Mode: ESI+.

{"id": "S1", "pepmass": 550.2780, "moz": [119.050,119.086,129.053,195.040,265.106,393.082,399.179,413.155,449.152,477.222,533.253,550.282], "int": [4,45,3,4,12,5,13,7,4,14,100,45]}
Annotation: Tentative composition C32H40NO7+. Elutes at 1.3 min.
Peaks:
- m/z 550.282 C32H40NO7+ (precursor)
- m/z 533.253 C32H37O7+ (loss of NH3)
- m/z 399.179 C23H27O6+
- m/z 119.086 C9H11+

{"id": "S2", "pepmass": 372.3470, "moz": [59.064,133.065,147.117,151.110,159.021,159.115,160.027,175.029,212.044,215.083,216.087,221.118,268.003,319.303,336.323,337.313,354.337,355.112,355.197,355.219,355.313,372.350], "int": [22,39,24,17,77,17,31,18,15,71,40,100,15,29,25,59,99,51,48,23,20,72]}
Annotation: Tentative composition C22H46NO3+. Elutes at 1.4 min.

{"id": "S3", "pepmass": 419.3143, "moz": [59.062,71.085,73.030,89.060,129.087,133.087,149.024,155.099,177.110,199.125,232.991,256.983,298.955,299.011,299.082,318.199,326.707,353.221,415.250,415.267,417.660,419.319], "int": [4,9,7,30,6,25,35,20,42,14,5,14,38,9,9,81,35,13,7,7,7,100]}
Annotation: Tentative composition C26H43O4+. Elutes at 1.4 min.

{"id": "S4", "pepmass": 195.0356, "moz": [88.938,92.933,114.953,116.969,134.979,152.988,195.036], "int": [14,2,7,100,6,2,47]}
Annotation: Likely inorganic or metal-containing ion. Elutes at 1.4 min.

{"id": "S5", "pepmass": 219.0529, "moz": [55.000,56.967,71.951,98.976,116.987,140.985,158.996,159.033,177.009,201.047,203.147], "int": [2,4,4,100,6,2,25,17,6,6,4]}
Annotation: Likely metal adduct ion. Elutes at 1.4 min.

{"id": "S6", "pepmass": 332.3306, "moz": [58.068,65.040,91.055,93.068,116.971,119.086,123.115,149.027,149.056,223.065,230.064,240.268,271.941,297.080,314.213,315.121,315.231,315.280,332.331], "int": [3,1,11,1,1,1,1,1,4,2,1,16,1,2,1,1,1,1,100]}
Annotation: [M]+ of C23H42N; probably Benzyl-dimethyl-tetradecylammonium, CCCCCCCCCCCCCC[N+](C)(C)Cc1ccccc1 or a near isomer. Likely class: Benzene and substituted derivatives. Elutes at 1.4 min.
Peaks:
- m/z 332.331 C23H42N+ (precursor)
- m/z 240.268 C16H34N+ (loss of C7H8)
- m/z 119.086 C9H11+
- m/z 91.055 C7H7+
Possible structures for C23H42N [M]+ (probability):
- Benzyl-dimethyl-tetradecylammonium, CCCCCCCCCCCCCC[N+](C)(C)Cc1ccccc1 90%
- not listed 10%

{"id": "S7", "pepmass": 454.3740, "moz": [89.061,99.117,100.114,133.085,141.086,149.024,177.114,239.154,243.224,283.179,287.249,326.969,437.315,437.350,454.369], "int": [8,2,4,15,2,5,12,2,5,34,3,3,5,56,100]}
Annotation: Mass differences fit NH3 to 437.350. Small ions: 89.061 C4H9O2+. Elutes at 1.5 min.

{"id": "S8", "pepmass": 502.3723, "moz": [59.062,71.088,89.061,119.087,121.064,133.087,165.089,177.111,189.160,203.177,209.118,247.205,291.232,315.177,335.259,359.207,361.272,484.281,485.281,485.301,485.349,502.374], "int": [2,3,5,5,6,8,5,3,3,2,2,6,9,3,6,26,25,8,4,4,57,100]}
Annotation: Tentatively CCCCCCCCCc1ccc(OCCOCCOCCOCCOCCOCCO)cc1 or a related isomer (C27H48O7, [M+NH4]+). Elutes at 1.5 min.
Peaks:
- m/z 502.374 C27H52NO7+ (precursor)
- m/z 485.349 C27H49O7+ (loss of NH3)
- m/z 359.207 C18H31O7+
- m/z 247.205 C17H27O+
- m/z 209.118 C12H17O3+
- m/z 121.064 C8H9O+
Possible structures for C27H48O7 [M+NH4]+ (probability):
- CCCCCCCCCc1ccc(OCCOCCOCCOCCOCCOCCO)cc1 37%
- CCCCCCC(C)(C)c1ccc(OCCOCCOCCOCCOCCOCCO)cc1 5%
- CCC(C)CCC(CC)c1ccc(OCCOCCOCCOCCOCCOCCO)cc1 4%
- CCCCCC(C)(CC)c1ccc(OCCOCCOCCOCCOCCOCCO)cc1 3%
- not listed 51%

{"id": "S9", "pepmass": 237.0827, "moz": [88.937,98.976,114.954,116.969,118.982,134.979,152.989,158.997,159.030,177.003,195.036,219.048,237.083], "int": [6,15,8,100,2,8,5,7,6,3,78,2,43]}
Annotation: Likely calcium adduct ion: CaC8H21O3S+. Elutes at 1.5 min.

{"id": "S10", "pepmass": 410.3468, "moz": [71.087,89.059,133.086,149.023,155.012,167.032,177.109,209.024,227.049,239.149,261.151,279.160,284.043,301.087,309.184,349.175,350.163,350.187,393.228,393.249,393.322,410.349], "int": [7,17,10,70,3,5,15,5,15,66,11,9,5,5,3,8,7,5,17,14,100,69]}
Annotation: Mass differences fit NH3 to 393.322. Small ions: 89.059 C4H9O2+. Elutes at 1.5 min.

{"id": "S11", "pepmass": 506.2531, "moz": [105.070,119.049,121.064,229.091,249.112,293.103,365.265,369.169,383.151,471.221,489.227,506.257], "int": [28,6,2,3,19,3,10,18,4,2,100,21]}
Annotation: Tentative composition C30H36NO6+. Elutes at 1.5 min.
Peaks:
- m/z 506.257 C30H36NO6+ (precursor)
- m/z 489.227 C30H33O6+ (loss of NH3)
- m/z 383.151 C22H23O6+
- m/z 369.169 C22H25O5+
- m/z 249.112 C14H17O4+
- m/z 119.049 C8H7O+
- m/z 105.070 C8H9+

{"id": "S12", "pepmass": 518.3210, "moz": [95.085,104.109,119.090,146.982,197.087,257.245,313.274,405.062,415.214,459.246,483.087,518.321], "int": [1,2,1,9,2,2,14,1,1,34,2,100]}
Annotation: Composition C24H50NNaO7P+; not identified further. This scan alone may not settle the call. Elutes at 1.5 min.

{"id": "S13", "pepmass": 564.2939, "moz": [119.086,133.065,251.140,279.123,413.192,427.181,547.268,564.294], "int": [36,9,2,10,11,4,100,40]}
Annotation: Tentative composition C33H42NO7+. Elutes at 1.5 min.
Peaks:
- m/z 564.294 C33H42NO7+ (precursor)
- m/z 547.268 C33H39O7+ (loss of NH3)
- m/z 279.123 C15H19O5+
- m/z 133.065 C9H9O+
- m/z 119.086 C9H11+

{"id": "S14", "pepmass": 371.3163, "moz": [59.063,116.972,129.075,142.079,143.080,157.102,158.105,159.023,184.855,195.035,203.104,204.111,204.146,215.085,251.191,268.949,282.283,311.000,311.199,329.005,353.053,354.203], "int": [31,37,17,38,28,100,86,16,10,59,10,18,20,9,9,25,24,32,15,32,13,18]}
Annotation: Small ions: 157.102 C12H13+. Elutes at 1.5 min.

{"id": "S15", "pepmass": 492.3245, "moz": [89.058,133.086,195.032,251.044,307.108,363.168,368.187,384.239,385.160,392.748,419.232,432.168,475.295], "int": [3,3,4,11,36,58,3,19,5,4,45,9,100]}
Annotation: Tentative composition C28H47NO4P+. The call may need more than this one scan. Elutes at 1.5 min.
Peaks:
- m/z 475.295 C28H44O4P+ (loss of NH3)
- m/z 307.108 C16H20O4P+
Possible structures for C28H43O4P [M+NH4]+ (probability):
- bis(2,4-ditert-butylphenyl) hydrogen phosphate, CC(C)(C)c1ccc(OP(=O)(O)Oc2ccc(C(C)(C)C)cc2C(C)(C)C)c(C(C)(C)C)c1 19%
- bis(2,6-ditert-butylphenyl) hydrogen phosphate, CC(C)(C)c1cccc(C(C)(C)C)c1OP(=O)(O)Oc1c(C(C)(C)C)cccc1C(C)(C)C 5%
- not listed 76%

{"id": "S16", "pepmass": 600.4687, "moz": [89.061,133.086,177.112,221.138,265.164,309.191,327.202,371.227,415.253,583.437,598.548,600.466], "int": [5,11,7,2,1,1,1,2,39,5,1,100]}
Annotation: [M+NH4]+ of C30H62O10; probably Polidocanol, CCCCCCCCCCCCOCCOCCOCCOCCOCCOCCOCCOCCOCCO or a near isomer. Likely class: Organooxygen compounds. Elutes at 1.6 min.
Peaks:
- m/z 600.466 C30H66NO10+ (precursor)
- m/z 415.253 C18H39O10+
- m/z 371.227 C16H35O9+
- m/z 221.138 C10H21O5+
- m/z 177.112 C8H17O4+
- m/z 133.086 C6H13O3+
- m/z 89.061 C4H9O2+
Possible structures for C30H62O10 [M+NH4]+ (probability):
- Polidocanol, CCCCCCCCCCCCOCCOCCOCCOCCOCCOCCOCCOCCOCCO 85%
- not listed 15%

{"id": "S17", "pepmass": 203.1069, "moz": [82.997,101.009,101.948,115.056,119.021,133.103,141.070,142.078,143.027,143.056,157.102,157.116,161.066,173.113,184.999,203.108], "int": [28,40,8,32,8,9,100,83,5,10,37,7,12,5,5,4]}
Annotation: Tentative composition C13H15O2+. The call may need more than this one scan. Elutes at 1.6 min.
Peaks:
- m/z 203.108 C13H15O2+ (precursor)
- m/z 157.102 C12H13+ (loss of CH2O2)
- m/z 142.078 C11H10+•
- m/z 141.070 C11H9+ (loss of C2H6O2)

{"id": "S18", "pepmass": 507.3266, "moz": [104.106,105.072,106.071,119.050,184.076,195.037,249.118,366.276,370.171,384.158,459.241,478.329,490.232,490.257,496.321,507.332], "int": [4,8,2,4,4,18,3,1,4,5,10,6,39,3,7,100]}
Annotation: Tentative composition C27H48NaO7+. This ion alone may not settle the call. Elutes at 1.6 min.

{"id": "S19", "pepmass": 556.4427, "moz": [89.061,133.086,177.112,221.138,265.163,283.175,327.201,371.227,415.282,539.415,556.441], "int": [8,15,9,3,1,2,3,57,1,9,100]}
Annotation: [M+NH4]+ of C28H58O9; probably Octaethylene glycol monododecyl ether, CCCCCCCCCCCCOCCOCCOCCOCCOCCOCCOCCOCCO or a near isomer. Likely class: Organooxygen compounds. Elutes at 1.6 min.
Peaks:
- m/z 556.441 C28H62NO9+ (precursor)
- m/z 539.415 C28H59O9+ (loss of NH3)
- m/z 371.227 C16H35O9+
- m/z 327.201 C14H31O8+
- m/z 221.138 C10H21O5+
- m/z 177.112 C8H17O4+
- m/z 133.086 C6H13O3+
- m/z 89.061 C4H9O2+
Possible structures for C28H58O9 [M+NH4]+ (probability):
- Octaethylene glycol monododecyl ether, CCCCCCCCCCCCOCCOCCOCCOCCOCCOCCOCCOCCO 71%
- not listed 29%

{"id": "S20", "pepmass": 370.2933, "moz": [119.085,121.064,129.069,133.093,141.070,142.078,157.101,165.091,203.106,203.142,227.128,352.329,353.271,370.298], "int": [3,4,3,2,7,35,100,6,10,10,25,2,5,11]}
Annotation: Tentative composition C21H40NO4+. Elutes at 1.6 min.
Peaks:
- m/z 370.298 C21H40NO4+ (precursor)
- m/z 353.271 C21H37O4+ (loss of NH3)
- m/z 227.128 C12H19O4+
- m/z 203.142 C14H19O+
- m/z 203.106 C13H15O2+
- m/z 165.091 C10H13O2+
- m/z 157.101 C12H13+
- m/z 142.078 C11H10+•
- m/z 141.070 C11H9+
- m/z 121.064 C8H9O+
Possible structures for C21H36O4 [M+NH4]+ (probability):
- 2-[2-[2-(4-nonylphenoxy)ethoxy]ethoxy]ethanol, CCCCCCCCCc1ccc(OCCOCCOCCO)cc1 21%
- CCCCCCC(C)(C)c1ccc(OCCOCCOCCO)cc1 4%
- not listed 75%

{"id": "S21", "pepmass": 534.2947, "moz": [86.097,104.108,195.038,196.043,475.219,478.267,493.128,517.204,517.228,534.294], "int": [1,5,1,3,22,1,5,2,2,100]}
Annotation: Composition C24H50KNO7P+; not identified further. This ion alone may not settle the call. Elutes at 1.6 min.

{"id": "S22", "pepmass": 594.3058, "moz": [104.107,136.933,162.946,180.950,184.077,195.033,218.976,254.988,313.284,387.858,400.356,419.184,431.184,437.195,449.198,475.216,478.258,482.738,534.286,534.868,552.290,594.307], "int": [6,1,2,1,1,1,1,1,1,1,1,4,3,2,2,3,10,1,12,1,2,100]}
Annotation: Mass differences fit C2H4O2 to 534.286. Small ions: 104.107 C5H14NO+. Elutes at 1.6 min.

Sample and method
Run type: pooled QC
Method: positive ion mode
Title: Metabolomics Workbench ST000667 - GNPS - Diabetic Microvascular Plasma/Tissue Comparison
Tags: Metabolomics Workbench, ST000667, MS analysis
